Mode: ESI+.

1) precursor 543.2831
  505.354[5]
  362.163[5]
  346.322[4]
  333.229[5]
  332.214[4] C22H26N3+
  318.193[4] C15H28NO6+
  287.139[6] C16H19N2O3+
  283.108[21] C16H15N2O3+
  255.114[35] C15H15N2O2+
  245.113[5]
  240.887[5]
  229.155[18] C11H21N2O3+
  227.118[29] C14H15N2O+
  176.053[18]
  129.102[7] C6H13N2O+
  120.081[9] C8H10N+
  116.071[5] C5H10NO2+
  108.854[4]
  98.917[4]
  86.097[29] C5H12N+
  72.082[28] C4H10N+
  72.024[4]
  71.069[5]
  70.066[100] C4H8N+
  56.905[4]
  51.035[3]
ID: Best ion formula, uncertain: C28H39N4O7+. Confidence 0.62. Elutes at 11.5 min.

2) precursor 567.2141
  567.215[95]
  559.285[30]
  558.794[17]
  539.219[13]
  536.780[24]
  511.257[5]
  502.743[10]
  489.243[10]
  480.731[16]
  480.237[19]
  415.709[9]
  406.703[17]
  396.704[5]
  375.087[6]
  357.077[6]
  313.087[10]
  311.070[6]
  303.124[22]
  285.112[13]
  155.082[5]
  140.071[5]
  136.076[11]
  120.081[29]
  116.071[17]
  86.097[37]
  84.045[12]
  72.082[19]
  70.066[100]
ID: Precursor loses CO to 539.219. Fragments with one fitting formula: 155.082 C7H11N2O2+, 140.071 C7H10NO2+, 136.076 C8H10NO+, 120.081 C8H10N+, 116.071 C5H10NO2+, 86.097 C5H12N+, 84.045 C4H6NO+. Possible markers: 120.081 (phenylalanine immonium), 86.097 (leucine or isoleucine immonium). No confident formula. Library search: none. Elutes at 11.5 min.

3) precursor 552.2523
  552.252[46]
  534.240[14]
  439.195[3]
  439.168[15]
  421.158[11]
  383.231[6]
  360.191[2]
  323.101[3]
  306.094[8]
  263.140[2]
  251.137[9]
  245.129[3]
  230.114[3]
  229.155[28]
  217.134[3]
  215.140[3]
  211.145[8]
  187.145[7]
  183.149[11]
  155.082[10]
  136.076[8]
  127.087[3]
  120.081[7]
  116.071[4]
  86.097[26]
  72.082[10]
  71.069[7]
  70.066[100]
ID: Fragments with one fitting formula: 155.082 C7H11N2O2+, 136.076 C8H10NO+, 120.081 C8H10N+, 86.097 C5H12N+. Possible markers: 86.097 (leucine or isoleucine immonium). No confident formula. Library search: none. Elutes at 11.5 min.

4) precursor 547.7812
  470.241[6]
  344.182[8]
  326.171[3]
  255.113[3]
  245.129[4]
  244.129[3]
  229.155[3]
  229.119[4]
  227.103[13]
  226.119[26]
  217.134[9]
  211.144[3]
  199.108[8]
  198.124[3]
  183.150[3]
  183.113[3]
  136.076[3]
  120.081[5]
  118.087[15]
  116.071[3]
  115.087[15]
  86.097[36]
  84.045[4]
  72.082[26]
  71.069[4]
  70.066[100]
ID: Fragments with one fitting formula: 118.087 C5H12NO2+, 115.087 C5H11N2O+, 86.097 C5H12N+. Possible markers: 86.097 (leucine or isoleucine immonium). No confident formula. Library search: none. Elutes at 11.5 min.

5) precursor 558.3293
  360.192[53] C19H26N3O4+ loss of C10H18N2O2
  344.182[12] C15H26N3O6+
  263.140[35] C14H19N2O3+
  245.129[3]
  229.155[6] C11H21N2O3+
  217.134[4]
  213.088[9] C9H13N2O4+
  195.114[3]
  185.093[3]
  183.150[4] C10H19N2O+
  155.082[6] C7H11N2O2+
  136.076[5] C8H10NO+
  132.102[3]
  126.056[4]
  120.081[5] C8H10N+
  116.071[3]
  86.097[15] C5H12N+
  72.082[8] C4H10N+
  70.066[100] C4H8N+
ID: Tentatively CC(C)C(N)C(=O)NC(C(=O)N1CCCC1C(=O)N1CCCC1C(=O)NC(Cc1ccccc1)C(=O)O)C(C)C or a related isomer (C29H43N5O6, [M+H]+). Class: Polypeptides. Confidence 0.63. Elutes at 11.5 min.
Ranked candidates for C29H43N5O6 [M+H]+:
  CC(C)C(N)C(=O)NC(C(=O)N1CCCC1C(=O)N1CCCC1C(=O)NC(Cc1ccccc1)C(=O)O)C(C)C: 63%
  not listed: 37%

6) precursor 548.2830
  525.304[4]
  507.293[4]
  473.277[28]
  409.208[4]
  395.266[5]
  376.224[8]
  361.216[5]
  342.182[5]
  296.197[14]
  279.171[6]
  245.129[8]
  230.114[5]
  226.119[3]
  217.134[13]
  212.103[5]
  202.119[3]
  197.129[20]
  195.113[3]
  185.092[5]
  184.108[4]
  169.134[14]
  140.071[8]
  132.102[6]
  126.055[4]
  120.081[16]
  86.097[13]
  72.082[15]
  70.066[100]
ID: Fragments with one fitting formula: 169.134 C9H17N2O+, 140.071 C7H10NO2+, 132.102 C6H14NO2+, 120.081 C8H10N+, 86.097 C5H12N+. Possible markers: 120.081 (phenylalanine immonium). No confident formula. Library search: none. Elutes at 11.5 min.

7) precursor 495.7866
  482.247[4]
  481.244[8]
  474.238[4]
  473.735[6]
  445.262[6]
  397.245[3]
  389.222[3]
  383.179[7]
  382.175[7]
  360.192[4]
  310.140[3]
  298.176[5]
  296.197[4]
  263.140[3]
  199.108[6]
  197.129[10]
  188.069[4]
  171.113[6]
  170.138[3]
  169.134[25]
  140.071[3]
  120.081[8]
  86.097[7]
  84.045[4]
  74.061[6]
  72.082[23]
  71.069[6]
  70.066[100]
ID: Fragments with one fitting formula: 171.113 C8H15N2O2+, 169.134 C9H17N2O+, 120.081 C8H10N+, 86.097 C5H12N+. No confident formula. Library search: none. Elutes at 11.6 min.

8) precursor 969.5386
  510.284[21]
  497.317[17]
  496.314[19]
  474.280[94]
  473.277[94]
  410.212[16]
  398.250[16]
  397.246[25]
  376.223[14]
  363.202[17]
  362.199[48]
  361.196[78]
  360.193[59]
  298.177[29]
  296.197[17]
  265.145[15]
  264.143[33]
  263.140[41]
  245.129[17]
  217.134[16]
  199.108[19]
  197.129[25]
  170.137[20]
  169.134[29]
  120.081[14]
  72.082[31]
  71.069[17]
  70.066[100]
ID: Fragments with one fitting formula: 169.134 C9H17N2O+, 120.081 C8H10N+. No confident formula. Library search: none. Elutes at 11.6 min.

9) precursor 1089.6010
  1089.598[23] C55H81N10O13+ (precursor)
  790.416[18]
  707.378[11]
  627.352[51]
  530.299[6]
  463.257[8]
  399.203[5]
  383.230[100]
  360.193[12] C19H26N3O4+
  337.224[6]
  303.171[5] C17H23N2O3+
  300.192[22] C14H26N3O4+
  286.177[24] C13H24N3O4+
  280.166[5] C14H22N3O3+
  263.140[8] C14H19N2O3+
  261.124[8] C14H17N2O3+
  245.129[12] C14H17N2O2+
  233.129[6] C13H17N2O2+
  229.155[84] C11H21N2O3+
  217.134[22] C13H17N2O+
  201.124[37] C9H17N2O3+
  183.150[6] C10H19N2O+
  173.129[22] C8H17N2O2+
  155.082[28] C7H11N2O2+
  136.076[11] C8H10NO+
  127.087[9] C6H11N2O+
  120.081[9] C8H10N+
  86.097[6] C5H12N+
ID: Tentatively CCC(C)C(NC(=O)C1CCCN1C(=O)CNC(=O)C1CCCN1C(=O)C(Cc1ccccc1)NC(=O)C1CCCN1C(=O)C(Cc1ccc(O)cc1)NC(=O)C(NC(=O)C(CC(C)C)NC(=O)C(N)CO)C(C)C)C(=O)O or a related isomer (C55H80N10O13, [M+H]+). Confidence 0.50. Elutes at 11.6 min.

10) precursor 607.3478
  508.277[12] C24H38N5O7+ loss of C5H9NO
  480.283[5] C23H38N5O6+ loss of C6H9NO2
  409.209[24] C19H29N4O6+ loss of C10H18N2O2
  381.214[18] C18H29N4O5+
  365.219[4]
  344.182[6] C15H26N3O6+
  337.224[9]
  310.140[16] C14H20N3O5+
  296.197[4]
  292.130[11] C14H18N3O4+
  268.202[3]
  266.114[4]
  252.135[3]
  245.129[4] C14H17N2O2+
  235.144[3]
  230.114[20] C9H16N3O4+
  217.134[5] C13H17N2O+
  213.087[8] C9H13N2O4+
  197.129[10] C10H17N2O2+
  185.165[4] C10H21N2O+
  183.150[8] C10H19N2O+
  169.134[48] C9H17N2O+
  155.082[10] C7H11N2O2+
  136.076[10] C8H10NO+
  120.081[4] C8H10N+
  86.097[14] C5H12N+
  72.082[15] C4H10N+
  70.066[100] C4H8N+
ID: Best ion formula, uncertain: C29H47N6O8+. Confidence 0.68. Elutes at 11.6 min.

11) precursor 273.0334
  273.033[15] C13H9N2O3S+ (precursor)
  144.045[100] C9H6NO+ from *C(=O)c1c[nH]c2ccccc12
  129.996[20] C4H4NO2S+ from *c1nc(C(=O)O)cs1
  116.986[2]
  111.986[4] C4H2NOS+ loss of C9H7NO2
  98.976[4]
ID: Likely Indolokine A5, O=C(O)c1csc(C(=O)c2c[nH]c3ccccc23)n1 (C13H8N2O3S, [M+H]+). Class: Indoles and derivatives. Confidence 0.73. Elutes at 11.6 min.
Ranked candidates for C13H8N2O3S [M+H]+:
  Indolokine A5, O=C(O)c1csc(C(=O)c2c[nH]c3ccccc23)n1: 73%
  1H-indole-3-carbonyl 1,3-thiazole-4-carboxylate, O=C(OC(=O)c1c[nH]c2ccccc12)c1cscn1: 3%
  not listed: 24%

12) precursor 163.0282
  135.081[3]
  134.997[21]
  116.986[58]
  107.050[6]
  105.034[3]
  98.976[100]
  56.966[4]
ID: Likely inorganic or metal-containing ion. Confidence 0.80. Elutes at 11.6 min.

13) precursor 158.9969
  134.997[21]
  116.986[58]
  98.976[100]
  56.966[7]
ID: Likely inorganic or metal-containing ion. Confidence 0.80. Elutes at 11.6 min.

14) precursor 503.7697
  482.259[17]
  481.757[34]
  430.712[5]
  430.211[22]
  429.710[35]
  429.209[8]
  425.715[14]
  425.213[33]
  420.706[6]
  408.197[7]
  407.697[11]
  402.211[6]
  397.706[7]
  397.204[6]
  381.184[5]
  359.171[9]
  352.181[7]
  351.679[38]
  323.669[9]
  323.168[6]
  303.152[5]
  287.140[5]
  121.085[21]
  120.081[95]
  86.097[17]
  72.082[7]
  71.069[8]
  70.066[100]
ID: Fragments with one fitting formula: 120.081 C8H10N+, 86.097 C5H12N+. Possible markers: 120.081 (phenylalanine immonium), 86.097 (leucine or isoleucine immonium). No confident formula. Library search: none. Elutes at 11.6 min.

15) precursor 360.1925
  360.192[35] C19H26N3O4+ (precursor)
  263.140[65] C14H19N2O3+ loss of C5H7NO
  229.155[4]
  195.113[3]
  126.055[7] C6H8NO2+
  120.081[4] C8H10N+
  98.061[6] C5H8NO+
  70.066[100] C4H8N+
ID: Tentatively Pro-Pro-Phe, O=C(O)C(Cc1ccccc1)NC(=O)C1CCCN1C(=O)C1CCCN1 or a related isomer (C19H25N3O4, [M+H]+). Class: Polypeptides. Confidence 0.52. Elutes at 11.6 min.
Ranked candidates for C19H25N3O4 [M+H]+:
  Pro-Pro-Phe, O=C(O)C(Cc1ccccc1)NC(=O)C1CCCN1C(=O)C1CCCN1: 35%
  Pro-Phe-Pro, O=C(NC(Cc1ccccc1)C(=O)N1CCCC1C(=O)O)C1CCCN1: 4%
  not listed: 61%

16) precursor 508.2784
  409.209[26] C19H29N4O6+ loss of C5H9NO
  381.214[28] C18H29N4O5+ loss of C6H9NO2
  310.140[23] C14H20N3O5+ loss of C10H18N2O2
  292.129[17] C14H18N3O4+
  268.204[5] C14H26N3O2+
  266.114[8] C12H16N3O4+
  252.150[3]
  229.155[5] C11H21N2O3+
  213.087[2]
  197.129[15] C10H17N2O2+
  195.077[3]
  169.134[88] C9H17N2O+
  86.097[5] C5H12N+
  72.082[15] C4H10N+
  70.066[100] C4H8N+
ID: Ion C24H38N5O7+, likely [M+H]+ of C24H37N5O7; structure open. Confidence 0.76. Elutes at 11.6 min.

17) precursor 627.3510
  627.352[9] C32H47N6O7+ (precursor)
  600.302[5]
  383.230[44] C18H31N4O5+
  381.193[3]
  356.182[5] C16H26N3O6+
  344.182[33] C15H26N3O6+
  337.224[3]
  326.171[3]
  286.177[12] C13H24N3O4+
  263.140[9] C14H19N2O3+
  257.129[14] C15H17N2O2+
  256.145[9] C15H18N3O+
  245.129[7] C14H17N2O2+
  229.155[42] C11H21N2O3+
  229.134[10] C14H17N2O+
  229.119[7] C10H17N2O4+
  227.103[25] C10H15N2O4+
  217.134[11] C13H17N2O+
  201.139[15] C13H17N2+
  199.108[15] C9H15N2O3+
  155.082[16] C7H11N2O2+
  132.081[11] C9H10N+
  127.087[5] C6H11N2O+
  120.081[3]
  109.077[24] C6H9N2+
  86.097[4]
  72.082[4]
  70.066[100] C4H8N+
ID: Tentatively Isoleucine, L-prolyl-phenylalanyl-prolylglycyl-prolyl-, CCC(C)C(NC(=O)C1CCCN1C(=O)CNC(=O)C1CCCN1C(=O)C(Cc1ccccc1)NC(=O)C1CCCN1)C(=O)O or a related isomer (C32H46N6O7, [M+H]+). Class: Polypeptides. Confidence 0.52. Elutes at 11.6 min.
Ranked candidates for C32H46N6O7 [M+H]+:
  Isoleucine, L-prolyl-phenylalanyl-prolylglycyl-prolyl-, CCC(C)C(NC(=O)C1CCCN1C(=O)CNC(=O)C1CCCN1C(=O)C(Cc1ccccc1)NC(=O)C1CCCN1)C(=O)O: 49%
  not listed: 51%

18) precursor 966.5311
  607.347[4]
  508.278[16]
  480.283[3]
  459.261[2]
  409.209[13]
  381.214[10]
  360.193[100] C19H26N3O4+
  310.140[7] C14H20N3O5+
  292.130[4] C14H18N3O4+
  263.140[44] C14H19N2O3+
  197.129[5] C10H17N2O2+
  195.113[3]
  169.134[16] C9H17N2O+
  126.055[4]
  98.061[2]
  70.066[35] C4H8N+
ID: Ion C48H72N9O12+, likely [M+H]+ of C48H71N9O12; structure open. Confidence 0.75. Elutes at 11.6 min.

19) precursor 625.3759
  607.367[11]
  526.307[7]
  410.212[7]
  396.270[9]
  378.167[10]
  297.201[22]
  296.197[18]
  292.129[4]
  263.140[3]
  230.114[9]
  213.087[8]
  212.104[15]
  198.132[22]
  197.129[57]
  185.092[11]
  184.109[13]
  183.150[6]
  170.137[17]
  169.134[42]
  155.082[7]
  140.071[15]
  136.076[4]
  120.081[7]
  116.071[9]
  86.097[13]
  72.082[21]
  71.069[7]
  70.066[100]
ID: Best ion formula, uncertain: C29H50N7O8+. The selected precursor is its M+1 isotope peak. Confidence 0.70. Elutes at 11.6 min.

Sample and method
Organism or sample type: Pseudomonas donghuensis
Mass spectrometer: Q Exactive
Preparation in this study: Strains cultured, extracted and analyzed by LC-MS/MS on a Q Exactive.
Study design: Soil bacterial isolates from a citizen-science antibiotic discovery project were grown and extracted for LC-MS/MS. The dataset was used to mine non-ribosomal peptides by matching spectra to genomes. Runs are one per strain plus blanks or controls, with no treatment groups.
Strain: HYS
Data set: Tiny Earth JGI strains Batch 1
Keywords: Tiny Earth, JGI, Antibiotic Discovery
MassIVE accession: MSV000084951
